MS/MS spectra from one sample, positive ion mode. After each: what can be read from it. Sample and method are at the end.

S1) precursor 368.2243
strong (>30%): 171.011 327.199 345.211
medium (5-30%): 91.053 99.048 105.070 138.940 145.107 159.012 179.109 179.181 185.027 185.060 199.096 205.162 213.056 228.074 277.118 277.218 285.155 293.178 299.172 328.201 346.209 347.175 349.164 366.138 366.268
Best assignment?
Low-mass fragments fit 105.070 C8H9+. Retention 6.0 min.

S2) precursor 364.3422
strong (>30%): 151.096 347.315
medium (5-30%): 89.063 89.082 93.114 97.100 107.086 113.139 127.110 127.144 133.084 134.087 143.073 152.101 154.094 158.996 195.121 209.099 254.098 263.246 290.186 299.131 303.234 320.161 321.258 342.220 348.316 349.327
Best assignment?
Best ion formula, uncertain: C20H46NO4+. This spectrum alone may not be enough to confirm it. Some main peaks are unassigned, so the spectrum may be mixed. Retention 7.1 min.

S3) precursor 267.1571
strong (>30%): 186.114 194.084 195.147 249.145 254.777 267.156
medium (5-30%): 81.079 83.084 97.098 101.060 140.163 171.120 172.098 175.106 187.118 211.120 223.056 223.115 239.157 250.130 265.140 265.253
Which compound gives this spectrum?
Precursor loses NH3 to 250.130, H2O to 249.145. Retention 8.0 min.

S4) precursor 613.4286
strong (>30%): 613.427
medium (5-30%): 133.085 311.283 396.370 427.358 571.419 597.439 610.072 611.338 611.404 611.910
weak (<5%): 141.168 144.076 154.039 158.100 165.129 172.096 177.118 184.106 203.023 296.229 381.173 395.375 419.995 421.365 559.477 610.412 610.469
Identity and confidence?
Precursor loses C2H2O to 571.419. Low-mass fragments fit 165.129 C11H17O+. Retention 7.8 min.

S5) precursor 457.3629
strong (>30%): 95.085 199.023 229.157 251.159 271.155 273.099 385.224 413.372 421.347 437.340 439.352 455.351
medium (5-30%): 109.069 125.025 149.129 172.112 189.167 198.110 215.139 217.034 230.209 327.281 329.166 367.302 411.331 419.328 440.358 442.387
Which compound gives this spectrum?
Precursor loses H2O to 439.352, CO2 to 413.372. Retention 7.6 min.

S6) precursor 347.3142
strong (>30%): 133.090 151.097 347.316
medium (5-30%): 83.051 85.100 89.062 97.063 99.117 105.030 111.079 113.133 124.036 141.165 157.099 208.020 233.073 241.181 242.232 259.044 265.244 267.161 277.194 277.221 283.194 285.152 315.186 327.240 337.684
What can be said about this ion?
Best ion formula, uncertain: C20H43O4+. Some main peaks are unassigned, so the spectrum may be mixed. Retention 7.1 min.

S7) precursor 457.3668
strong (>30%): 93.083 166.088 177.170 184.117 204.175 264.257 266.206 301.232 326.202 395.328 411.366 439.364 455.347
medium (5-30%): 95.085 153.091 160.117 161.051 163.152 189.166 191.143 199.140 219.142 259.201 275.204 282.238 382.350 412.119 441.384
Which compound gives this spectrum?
Best ion formula, uncertain: C30H49O3+. Some main peaks are unassigned, so the spectrum may be mixed. Retention 8.3 min.

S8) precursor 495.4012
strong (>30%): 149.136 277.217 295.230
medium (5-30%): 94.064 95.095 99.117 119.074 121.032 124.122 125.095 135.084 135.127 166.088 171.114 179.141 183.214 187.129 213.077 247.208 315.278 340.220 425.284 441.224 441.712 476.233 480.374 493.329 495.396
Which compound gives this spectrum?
Low-mass fragments fit 99.117 C7H15+. Retention 7.6 min.

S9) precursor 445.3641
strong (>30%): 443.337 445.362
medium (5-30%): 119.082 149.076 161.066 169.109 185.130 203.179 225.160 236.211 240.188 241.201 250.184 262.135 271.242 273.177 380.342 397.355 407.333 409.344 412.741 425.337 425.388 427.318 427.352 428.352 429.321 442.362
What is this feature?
Precursor loses H2O to 427.352, 2 H2O to 409.344. Retention 7.5 min.

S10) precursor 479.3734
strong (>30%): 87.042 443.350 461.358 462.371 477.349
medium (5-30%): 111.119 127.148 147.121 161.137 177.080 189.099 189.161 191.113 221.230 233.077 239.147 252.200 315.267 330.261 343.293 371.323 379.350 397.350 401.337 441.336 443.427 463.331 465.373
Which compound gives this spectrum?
Best ion formula, uncertain: C29H51O5+. Some main peaks are unassigned, so the spectrum may be mixed. Retention 7.5 min.

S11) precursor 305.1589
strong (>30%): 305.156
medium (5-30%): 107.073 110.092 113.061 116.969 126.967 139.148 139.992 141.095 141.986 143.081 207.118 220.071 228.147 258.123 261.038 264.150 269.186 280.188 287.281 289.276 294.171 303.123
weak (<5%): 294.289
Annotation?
Low-mass fragments fit 139.148 C10H19+, 113.061 C6H9O2+. Retention 8.7 min.

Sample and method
Source: Homo sapiens
MS platform: maXis (Bruker Daltonics maXis series)
Preparation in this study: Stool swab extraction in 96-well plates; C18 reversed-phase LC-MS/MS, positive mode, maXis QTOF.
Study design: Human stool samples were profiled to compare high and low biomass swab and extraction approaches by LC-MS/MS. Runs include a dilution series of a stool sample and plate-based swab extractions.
Sample metadata: material: human stool
Study: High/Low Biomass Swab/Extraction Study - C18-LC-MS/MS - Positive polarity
Keywords: HighBiomass, LowBiomass
Repository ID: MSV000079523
